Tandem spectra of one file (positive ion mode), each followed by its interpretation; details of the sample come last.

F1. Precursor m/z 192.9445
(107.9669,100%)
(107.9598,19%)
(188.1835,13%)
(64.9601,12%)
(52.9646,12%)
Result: Reads as inorganic or metal-containing ion. It comes off at 0.1 min. Collision energy 30.

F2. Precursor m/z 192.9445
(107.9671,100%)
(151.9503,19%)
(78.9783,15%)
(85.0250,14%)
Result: Reads as inorganic or metal-containing ion. It comes off at 0.5 min. Collision energy 30.

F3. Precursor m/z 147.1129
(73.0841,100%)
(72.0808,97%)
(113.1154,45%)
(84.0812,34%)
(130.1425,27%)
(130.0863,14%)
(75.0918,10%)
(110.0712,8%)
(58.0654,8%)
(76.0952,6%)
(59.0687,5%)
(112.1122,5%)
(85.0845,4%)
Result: Composition C6H15N2O2+; not identified further. May be an in-source fragment. Much of the strong signal is not assigned to this ion. The spectrum may be mixed. It comes off at 0.9 min. Collision energy 30.

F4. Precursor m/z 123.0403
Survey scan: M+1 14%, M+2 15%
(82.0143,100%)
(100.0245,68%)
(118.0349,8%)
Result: Reads as magnesium adduct ion (MgC4H7N2O+). It comes off at 0.9 min. Collision energy 30.

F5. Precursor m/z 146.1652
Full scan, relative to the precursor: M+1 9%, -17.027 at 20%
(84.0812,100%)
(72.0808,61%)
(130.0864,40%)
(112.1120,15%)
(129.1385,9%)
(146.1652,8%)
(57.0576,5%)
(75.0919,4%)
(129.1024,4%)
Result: Best structure, with high confidence: spermidine, NCCCCNCCCN (C7H19N3, [M+H]+). Much of the strong signal is not assigned to this ion. It comes off at 1.0 min. Collision energy 30.

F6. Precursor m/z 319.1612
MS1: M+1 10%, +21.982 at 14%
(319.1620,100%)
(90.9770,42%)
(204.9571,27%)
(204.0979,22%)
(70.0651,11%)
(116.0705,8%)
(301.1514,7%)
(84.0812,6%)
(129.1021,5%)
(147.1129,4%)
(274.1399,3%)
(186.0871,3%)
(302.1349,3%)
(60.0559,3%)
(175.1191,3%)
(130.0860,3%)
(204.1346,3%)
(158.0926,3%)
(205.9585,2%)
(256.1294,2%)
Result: Likely formula C12H22N4O6 ([M+H]+, ion C12H23N4O6+). It comes off at 1.0 min. Collision energy 30.

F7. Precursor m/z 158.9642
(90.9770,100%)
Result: Reads as inorganic or metal-containing ion. It comes off at 1.0 min. Collision energy 30.

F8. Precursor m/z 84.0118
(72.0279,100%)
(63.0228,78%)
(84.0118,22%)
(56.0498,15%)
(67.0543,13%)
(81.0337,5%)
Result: Unassigned. The spectrum may be mixed. It comes off at 1.0 min. Collision energy 30.

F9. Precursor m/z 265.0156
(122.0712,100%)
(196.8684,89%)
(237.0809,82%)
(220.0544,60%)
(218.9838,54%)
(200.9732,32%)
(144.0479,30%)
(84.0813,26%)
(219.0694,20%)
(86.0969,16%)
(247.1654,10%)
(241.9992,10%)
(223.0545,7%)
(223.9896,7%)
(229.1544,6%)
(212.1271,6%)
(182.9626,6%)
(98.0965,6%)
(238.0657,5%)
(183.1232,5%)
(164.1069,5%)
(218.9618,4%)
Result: Reads as inorganic or metal-containing ion. This scan alone may not settle the call. The spectrum may be mixed. It comes off at 1.0 min. Collision energy 30.

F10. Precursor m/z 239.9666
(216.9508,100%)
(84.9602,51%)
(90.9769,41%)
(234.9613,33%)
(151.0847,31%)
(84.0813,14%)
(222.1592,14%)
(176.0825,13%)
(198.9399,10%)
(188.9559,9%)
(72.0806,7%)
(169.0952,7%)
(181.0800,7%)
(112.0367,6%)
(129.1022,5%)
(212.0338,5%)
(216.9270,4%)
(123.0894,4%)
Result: Reads as inorganic or metal-containing ion. This scan alone may not settle the call. The spectrum may be mixed. It comes off at 1.0 min. Collision energy 30.

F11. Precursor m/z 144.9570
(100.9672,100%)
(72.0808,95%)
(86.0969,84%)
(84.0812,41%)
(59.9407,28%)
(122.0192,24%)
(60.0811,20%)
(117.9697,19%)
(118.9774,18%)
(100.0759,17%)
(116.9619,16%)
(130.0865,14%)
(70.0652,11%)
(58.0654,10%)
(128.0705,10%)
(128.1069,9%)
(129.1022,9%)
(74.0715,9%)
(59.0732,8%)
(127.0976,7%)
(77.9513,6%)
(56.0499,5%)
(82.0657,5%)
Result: Reads as inorganic or metal-containing ion. This scan alone may not settle the call. The spectrum may be mixed. It comes off at 1.0 min. Collision energy 30.

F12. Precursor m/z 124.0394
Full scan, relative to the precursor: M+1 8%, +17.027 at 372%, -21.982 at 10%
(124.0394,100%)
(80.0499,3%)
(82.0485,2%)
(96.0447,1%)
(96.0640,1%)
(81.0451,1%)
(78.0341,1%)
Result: Tentatively nicotinic acid, O=C(O)c1cccnc1 (C6H5NO2, [M+H]+). Likely class: Pyridines and derivatives. It comes off at 1.1 min. Collision energy 30.
Annotated peaks: 124.0394 C6H6NO2+ (precursor); 96.0447 C5H6NO+ loss of CO; 80.0499 C5H6N+ loss of CO2; 78.0341 C5H4N+ loss of CH2O2
Candidates for C6H5NO2 [M+H]+, with the chance of each: 61% nicotinic acid, O=C(O)c1cccnc1; 21% Isonicotinic acid, O=C(O)c1ccncc1; 18% not listed

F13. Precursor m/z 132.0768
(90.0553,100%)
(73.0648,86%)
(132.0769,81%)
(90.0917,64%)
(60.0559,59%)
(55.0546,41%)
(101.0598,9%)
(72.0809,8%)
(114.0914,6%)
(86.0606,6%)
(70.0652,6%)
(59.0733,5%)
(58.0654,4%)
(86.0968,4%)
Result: Likely formula C4H9N3O2 ([M+H]+, ion C4H10N3O2+). The spectrum may be mixed. It comes off at 1.1 min. Collision energy 30.

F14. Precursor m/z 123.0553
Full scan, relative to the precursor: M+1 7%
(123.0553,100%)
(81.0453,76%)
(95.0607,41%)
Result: Likely imidazole propionate, O=C(O)CCc1c[nH]cn1 (C6H8N2O2, [M+H-H2O]+). Likely class: Azoles. It comes off at 1.1 min. Collision energy 30.
Annotated peaks: 123.0553 C6H7N2O+ (precursor); 95.0607 C5H7N2+ loss of CO; 81.0453 C4H5N2+ loss of C2H2O
Candidates for C6H8N2O2 [M+H-H2O]+, with the chance of each: 81% imidazole propionate, O=C(O)CCc1c[nH]cn1; 19% not listed

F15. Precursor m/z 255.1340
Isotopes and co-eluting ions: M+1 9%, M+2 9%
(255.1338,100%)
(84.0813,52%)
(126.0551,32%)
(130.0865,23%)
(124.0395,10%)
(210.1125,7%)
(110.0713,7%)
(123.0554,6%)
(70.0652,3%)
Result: Likely formula C12H18N2O4 ([M+H]+, ion C12H19N2O4+). Likely class: Carboxylic acids and derivatives. It comes off at 1.2 min. Collision energy 30.
Annotated peaks: 255.1338 C12H19N2O4+ (precursor); 210.1125 C11H16NO3+ loss of CH3NO; 130.0865 C6H12NO2+; 126.0551 C6H8NO2+; 124.0395 C6H6NO2+; 123.0554 C6H7N2O+; 84.0813 C5H10N+; 70.0652 C4H8N+
Candidates, with the chance of each: 24% Pyridosine, Cc1cc(=O)c(O)cn1CCCCC(N)C(=O)O as [M+H]+; 6% NC(CCCC[n+]1cc(O)cc(CO)c1)C(=O)O as [M]+; 5% Cc1c(O)c(=O)ccn1CCCCC(N)C(=O)O as [M+H]+; 65% not listed

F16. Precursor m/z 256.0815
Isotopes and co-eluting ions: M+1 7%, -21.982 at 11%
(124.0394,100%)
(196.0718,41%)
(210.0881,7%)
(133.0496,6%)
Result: Likely ribosylnicotinic acid, O=C([O-])c1ccc[n+](C2OC(CO)C(O)C2O)c1 (C11H14NO6, [M]+). Likely class: Organooxygen compounds. It comes off at 1.2 min. Collision energy 30.
Annotated peaks: 133.0496 C5H9O4+ from *C1OC(CO)C(O)C1O; 124.0394 C6H6NO2+ from *[n+]1cccc(C(=O)[O-])c1
Candidates for C11H13NO6 [M]+, with the chance of each: 81% ribosylnicotinic acid, O=C([O-])c1ccc[n+](C2OC(CO)C(O)C2O)c1; 19% not listed

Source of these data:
Mass spectrometer: Thermo Q Exactive Orbitrap
Preparation in this study: Intestinal contents lysed in acetonitrile/methanol/ammonium bicarbonate, proteins precipitated with methanol, dried and reconstituted; RPLC positive mode on Hypersil Gold C18, Q Exactive HF Orbitrap, 30 min gradient.
Run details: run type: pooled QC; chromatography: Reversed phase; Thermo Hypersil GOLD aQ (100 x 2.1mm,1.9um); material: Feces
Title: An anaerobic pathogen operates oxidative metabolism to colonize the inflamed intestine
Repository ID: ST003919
